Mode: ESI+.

{"spectrum_id": "S1", "pepmass": 414.1757, "x": [379.1025, 379.1403, 361.1292, 333.0968, 361.0916, 333.1340, 397.1154, 315.1233, 351.1082, 130.1592, 343.1183, 315.0866, 397.1628, 297.1124, 287.1275, 305.1023, 287.0921, 273.1123, 243.1020, 351.1458, 259.0960, 201.0911, 245.1170, 271.1320, 227.1067, 255.1017, 343.0812, 269.1174], "intensity": [999, 911, 847, 721, 669, 660, 582, 573, 550, 506, 449, 412, 373, 348, 316, 285, 280, 257, 250, 228, 222, 221, 205, 196, 196, 196, 195, 195], "label": ["", "C19H23O8+ (loss of H2O + NH3)", "C19H21O7+ (loss of 2 H2O + NH3)", "C17H17O7+ (loss of C2H11NO2)", "", "C18H21O6+ (loss of CH7NO3)", "", "C18H19O5+ (loss of CH9NO4)", "C17H19O8+ (loss of C2H9NO)", "", "C19H19O6+ (loss of H9NO3)", "C17H15O6+ (loss of C2H13NO3)", "", "C18H17O4+", "C17H19O4+", "C16H17O6+", "C16H15O5+", "C16H17O4+", "", "", "", "C13H13O2+", "C15H17O3+", "", "C15H15O2+", "C16H15O3+", "", "C17H17O3+"]}
Interpretation: Composition C19H28NO9+; not identified further. Retention 2.9 min.

{"spectrum_id": "S2", "pepmass": 382.1497, "x": [347.1500, 365.1237, 365.1616, 347.1128, 329.1386, 301.1438, 301.1073, 364.1383, 319.1187, 382.1498, 283.1331, 319.1552, 329.1019, 273.1126, 255.1382, 241.1229, 311.1281, 346.1303, 257.1173, 318.1348, 229.1225, 255.1017, 211.1120, 273.1488, 287.1285, 336.1458, 227.1071, 173.0965], "intensity": [999, 893, 855, 758, 612, 531, 451, 441, 427, 359, 294, 273, 269, 240, 220, 205, 199, 197, 186, 181, 179, 178, 162, 153, 153, 152, 151, 147], "label": ["", "C18H21O8+ (loss of NH3)", "", "C18H19O7+ (loss of H2O + NH3)", "", "", "C17H17O5+ (loss of CH7NO3)", "", "C17H19O6+ (loss of CH5NO2)", "precursor", "", "", "C18H17O6+ (loss of 2 H2O + NH3)", "C16H17O4+", "C17H19O2+", "C16H17O2+", "", "", "C16H17O3+", "C17H20NO5+ (loss of CH2O2 + H2O)", "C15H17O2+", "C16H15O3+", "C15H15O+", "C17H21O3+", "C17H19O4+ (loss of CH5NO4)", "", "C15H15O2+", "C12H13O+"]}
Interpretation: Composition C18H24NO8+; not identified further. Retention 4.0 min.

{"spectrum_id": "S3", "pepmass": 414.2126, "x": [379.1387, 333.1332, 361.1282, 89.0598, 397.1487, 315.1228, 351.1441, 361.1656, 287.1278, 133.0860, 273.1122, 379.1773, 315.1593, 343.1173, 319.1177, 343.1550, 305.1383, 333.1702, 337.1283, 269.1172, 271.1330, 227.1072, 245.1175, 241.1227, 229.1227, 301.1072, 243.1381, 291.1227], "intensity": [999, 625, 624, 531, 503, 423, 393, 321, 297, 276, 254, 253, 251, 241, 227, 222, 211, 205, 177, 176, 172, 172, 165, 157, 150, 148, 145, 144], "label": ["", "C18H21O6+ (loss of C2H11NO2)", "", "C4H9O2+", "", "C18H19O5+ (loss of C2H13NO3)", "C18H23O7+ (loss of C2H9NO)", "C20H25O6+ (loss of 2 H2O + NH3)", "C17H19O4+", "C6H13O3+", "", "", "C19H23O4+ (loss of CH9NO4)", "", "C17H19O6+ (loss of C3H13NO2)", "C20H23O5+ (loss of H9NO3)", "C17H21O5+", "C19H25O5+ (loss of CH7NO3)", "C17H21O7+ (loss of C3H11NO)", "C17H17O3+", "C17H19O3+", "C15H15O2+", "", "", "", "C17H17O5+", "", ""]}
Interpretation: Likely formula C20H28O8 ([M+NH4]+, ion C20H32NO8+). Retention 4.4 min.

{"spectrum_id": "S4", "pepmass": 452.1914, "x": [417.1499, 435.1629, 371.1490, 399.1433, 389.1601, 399.1823, 89.0598, 417.1965, 353.1749, 103.0391, 325.1434, 353.1378, 452.1849, 371.1899, 133.0859, 381.1712, 357.1331, 375.1442, 343.1544, 311.1275, 87.0441, 281.1536, 265.1253, 283.1330, 253.1237, 279.1378, 309.1482, 339.1237], "intensity": [999, 830, 643, 579, 465, 422, 367, 358, 340, 301, 270, 270, 254, 245, 238, 221, 219, 206, 189, 185, 178, 176, 167, 163, 161, 154, 152, 150], "label": ["", "", "C21H23O6+ (loss of CH7NO3)", "C22H23O7+ (loss of 2 H2O + NH3)", "C21H25O7+ (loss of CH5NO2)", "", "C4H9O2+", "", "", "C4H7O3+", "C20H21O4+", "C21H21O5+ (loss of CH9NO4)", "", "", "C6H13O3+", "", "C20H21O6+ (loss of C2H9NO3)", "C20H23O7+ (loss of C2H7NO2)", "C20H23O5+", "C19H19O4+", "C4H7O2+", "C19H21O2+", "", "C18H19O3+", "", "C19H19O2+", "C20H21O3+", "C20H19O5+"]}
Interpretation: Likely formula C22H26O9 ([M+NH4]+, ion C22H30NO9+). Retention 5.2 min.

{"spectrum_id": "S5", "pepmass": 352.1756, "x": [335.1859, 335.1486, 317.1751, 317.1384, 289.1435, 271.1329, 299.1643, 352.1783, 243.1381, 271.1693, 299.1279, 289.1797, 229.1229, 273.1852, 245.1535, 257.1542, 227.1426, 147.1171, 185.1324, 171.1170, 275.1277, 173.1324, 273.1491, 199.1479, 211.1128, 229.1590, 253.1230, 197.1324], "intensity": [999, 949, 740, 620, 383, 290, 267, 228, 213, 202, 182, 163, 125, 119, 109, 102, 101, 99, 97, 95, 90, 87, 87, 86, 83, 80, 80, 79], "label": ["", "C18H23O6+ (loss of NH3)", "", "C18H21O5+ (loss of H2O + NH3)", "C17H21O4+ (loss of CH5NO2)", "C17H19O3+ (loss of CH7NO3)", "", "precursor", "C16H19O2+", "", "C18H19O4+ (loss of 2 H2O + NH3)", "", "C15H17O2+", "", "C16H21O2+", "C17H21O2+ (loss of CH5NO4)", "C16H19O+", "C11H15+", "C14H17+", "C13H15+", "C16H19O4+ (loss of C2H7NO2)", "C13H17+", "C17H21O3+ (loss of CH5NO3)", "C15H19+", "C15H15O+", "C16H21O+", "C17H17O2+ (loss of CH9NO4)", "C15H17+"]}
Interpretation: Likely formula C18H22O6 ([M+NH4]+, ion C18H26NO6+). Retention 6.4 min.

{"spectrum_id": "S6", "pepmass": 436.2697, "z": "1+", "x": [201.1120, 347.2220, 129.0547, 401.1983, 111.0441, 147.0654, 273.1853, 419.2144, 355.1909, 101.0597, 383.1858, 211.1481, 373.2052, 373.1586, 419.1666, 183.1017, 329.1618, 255.1755, 401.1573, 355.1534, 359.1846, 133.1012, 341.1748, 327.1594, 327.1960, 121.1013, 337.1799, 149.0233], "intensity": [999, 678, 608, 566, 516, 433, 373, 366, 276, 252, 249, 227, 209, 186, 175, 151, 149, 148, 142, 134, 116, 114, 113, 111, 110, 105, 105, 104], "label": ["C10H17O4+", "C21H31O4+ (loss of C3H7NO2)", "C6H9O3+", "", "C6H7O2+", "C6H11O4+", "C18H25O2+", "", "C22H27O4+ (loss of C2H11NO2)", "C5H9O2+", "", "C16H19+", "", "", "", "C10H15O3+", "", "C18H23O+", "", "", "C21H27O5+ (loss of C3H11NO)", "C10H13+", "C21H25O4+ (loss of C3H13NO2)", "", "C21H27O3+", "C9H13+", "C22H25O3+ (loss of C2H13NO3)", "C8H5O3+"]}
Interpretation: Tentative composition C24H38NO6+. Retention 7.3 min.

{"spectrum_id": "S7", "pepmass": 406.2222, "x": [389.1978, 371.1862, 361.0144, 315.9913, 343.1909, 325.1802, 353.1743, 318.0086, 236.0843, 297.1847, 343.1531, 389.1571, 283.1694, 145.1012, 329.1760, 406.2273, 307.1692, 325.1434, 153.0910, 371.1481, 157.1014, 269.1541, 311.1636, 133.1011, 357.1685, 121.1011, 109.0648, 265.1584], "intensity": [999, 924, 820, 559, 518, 434, 369, 292, 281, 260, 213, 204, 197, 151, 145, 145, 143, 140, 139, 136, 134, 134, 133, 132, 131, 122, 118, 115], "label": ["", "C22H27O5+ (loss of H2O + NH3)", "", "", "C21H27O4+ (loss of CH5NO2)", "C21H25O3+ (loss of CH7NO3)", "C22H25O4+ (loss of 2 H2O + NH3)", "", "", "C20H25O2+", "", "", "C19H23O2+", "C11H13+", "C20H25O4+ (loss of C2H7NO2)", "precursor", "C21H23O2+ (loss of CH9NO4)", "C20H21O4+ (loss of C2H11NO2)", "C9H13O2+", "", "C12H13+", "C18H21O2+", "C20H23O3+ (loss of C2H9NO3)", "C10H13+", "", "C9H13+", "C7H9O+", "C19H21O+"]}
Interpretation: Tentative composition C22H32NO6+. Retention 7.8 min.

{"spectrum_id": "S8", "pepmass": 267.1164, "z": "1+", "x": [267.1165, 149.0235, 86.0966, 91.0543, 109.0649, 155.0162, 84.0809, 175.0538, 114.0914, 107.0492, 193.0499, 119.0605, 111.0917, 106.0416, 240.1058, 221.1532, 249.1478, 124.0523, 249.1109, 112.0995], "intensity": [999, 156, 111, 91, 83, 49, 33, 23, 22, 21, 13, 10, 10, 8, 8, 7, 7, 6, 6, 6], "label": ["precursor", "", "C5H12N+", "C7H7+", "C7H9O+", "C7H7O2S+", "C5H10N+", "C6H11N2O2S+ (loss of C7H8)", "C6H12NO+", "C7H7O+", "", "C7H7N2+", "C6H11N2+", "", "C12H18NO2S+ (loss of HCN)", "", "", "", "", ""]}
Interpretation: Likely formula C13H18N2O2S ([M+H]+, ion C13H19N2O2S+). Class: Benzene and substituted derivatives. Retention 8.1 min.
Ranked candidates for C13H18N2O2S [M+H]+: Cc1ccc(S(=O)(=O)N=CN2CCCCC2)cc1 (0.13); not listed (0.87)

{"spectrum_id": "S9", "pepmass": 368.2435, "z": "1+", "x": [351.1801, 333.1696, 305.1747, 287.1641, 323.1855, 291.1588, 319.1542, 315.1956, 333.2066, 315.1588, 259.1694, 273.1487, 351.2173, 245.1537, 287.2001, 301.1435, 261.1848, 255.1380, 217.1587, 231.1383, 351.1428, 159.1173, 107.0856, 133.1012, 213.1277, 203.1068, 119.0855, 227.1439], "intensity": [999, 953, 722, 511, 442, 426, 414, 402, 378, 367, 340, 270, 256, 243, 241, 220, 217, 188, 181, 178, 169, 167, 165, 165, 158, 156, 153, 150], "label": ["", "", "C18H25O4+ (loss of C2H9NO)", "C18H23O3+ (loss of C2H11NO2)", "C18H27O5+ (loss of C2H7N)", "C17H23O4+ (loss of C3H11NO)", "", "C20H27O3+ (loss of 2 H2O + NH3)", "C20H29O4+ (loss of H2O + NH3)", "", "C17H23O2+", "C17H21O3+ (loss of C3H13NO2)", "C20H31O5+ (loss of NH3)", "", "C19H27O2+ (loss of CH7NO3)", "", "C17H25O2+", "C17H19O2+", "C15H21O+", "", "", "C12H15+", "C8H11+", "C10H13+", "", "", "C9H11+", ""]}
Interpretation: Likely formula C20H30O5 ([M+NH4]+, ion C20H34NO5+). Retention 8.2 min.

{"spectrum_id": "S10", "pepmass": 284.2334, "z": "1+", "x": [130.1592, 155.0817, 156.1385, 284.2352, 163.0391, 267.1594, 127.1118, 249.1484, 221.1542, 207.1378, 95.0854, 235.0605, 100.0757, 266.0867], "intensity": [999, 578, 232, 199, 198, 77, 59, 53, 42, 41, 38, 36, 33, 32], "label": ["C8H20N+", "C7H11N2O2+", "C9H18NO+", "precursor", "", "", "C8H15O+", "", "", "", "", "", "", ""]}
Interpretation: Tentative composition C15H30N3O2+. Retention 8.2 min.
Ranked candidates for C15H29N3O2 [M+H]+: CCCCN(CCCC)C(=O)C1(C(N)=NO)CCCC1 (0.15); CC(C)CN(CC(C)C)C(=O)C1(C(N)=NO)CCCC1 (0.04); CCCCN(CCCC)C(=O)C1(C(N)=NO)CC(C)C1 (0.04); not listed (0.77)

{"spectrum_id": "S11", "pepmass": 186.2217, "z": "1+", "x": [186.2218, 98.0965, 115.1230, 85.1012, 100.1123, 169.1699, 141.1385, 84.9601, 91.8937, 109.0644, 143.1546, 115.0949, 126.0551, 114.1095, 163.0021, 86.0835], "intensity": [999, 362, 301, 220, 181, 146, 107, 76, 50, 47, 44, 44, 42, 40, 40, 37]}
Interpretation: Tentative composition C12H28N+. Retention 8.2 min.

{"spectrum_id": "S12", "pepmass": 294.2046, "z": "1+", "x": [294.2042, 171.1381, 221.1174, 161.0963, 203.1068, 189.1273, 231.1385, 277.1797, 165.0540, 259.1689, 277.1440, 185.1326, 95.0491, 175.1117], "intensity": [999, 886, 259, 100, 94, 89, 68, 46, 42, 37, 36, 36, 33, 28], "label": ["precursor", "C10H19O2+", "", "C11H13O+", "", "C13H17O+", "", "", "", "", "", "C14H17+", "", ""]}
Interpretation: Likely formula C15H29NO3 ([M+Na]+, ion C15H29NNaO3+). This ion alone may not settle the call. Retention 8.6 min.

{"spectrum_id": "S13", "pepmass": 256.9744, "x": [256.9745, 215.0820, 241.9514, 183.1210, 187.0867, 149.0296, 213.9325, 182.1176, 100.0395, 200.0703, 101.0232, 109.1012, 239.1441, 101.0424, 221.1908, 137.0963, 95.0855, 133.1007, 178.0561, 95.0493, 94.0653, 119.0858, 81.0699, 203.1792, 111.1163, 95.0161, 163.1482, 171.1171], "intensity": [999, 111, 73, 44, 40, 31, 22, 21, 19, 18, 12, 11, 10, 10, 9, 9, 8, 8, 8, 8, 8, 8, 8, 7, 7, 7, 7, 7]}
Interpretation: Unassigned. Retention 8.8 min.

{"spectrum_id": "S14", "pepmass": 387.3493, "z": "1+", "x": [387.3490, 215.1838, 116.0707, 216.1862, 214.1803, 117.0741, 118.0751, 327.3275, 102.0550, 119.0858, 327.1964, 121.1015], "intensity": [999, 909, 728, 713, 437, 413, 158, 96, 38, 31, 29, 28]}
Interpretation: Tentative composition C22H45N2O3+. The selected precursor is its M+2 isotope peak. Retention 9.0 min.

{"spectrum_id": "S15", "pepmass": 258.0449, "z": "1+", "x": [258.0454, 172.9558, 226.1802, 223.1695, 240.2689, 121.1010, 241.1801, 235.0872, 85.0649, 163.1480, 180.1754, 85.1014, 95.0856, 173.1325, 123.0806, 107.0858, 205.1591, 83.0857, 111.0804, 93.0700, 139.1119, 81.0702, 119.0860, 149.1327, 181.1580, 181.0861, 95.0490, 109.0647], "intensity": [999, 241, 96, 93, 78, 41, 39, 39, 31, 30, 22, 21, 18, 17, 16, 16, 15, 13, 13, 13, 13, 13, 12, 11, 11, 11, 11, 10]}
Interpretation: Fragments with one fitting formula: 123.0806 C8H11O+, 111.0804 C7H11O+, 107.0858 C8H11+, 95.0856 C7H11+, 93.0700 C7H9+, 85.0649 C5H9O+, 83.0857 C6H11+, 81.0702 C6H9+. Retention 9.3 min.

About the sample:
Source given for the study: Ocean Environmental Samples
Instrument: Q Exactive
Run details: method: Q Exactive LC-MS
Title: 220420 PlumesBlooms EnvMetabOrbi
Accession: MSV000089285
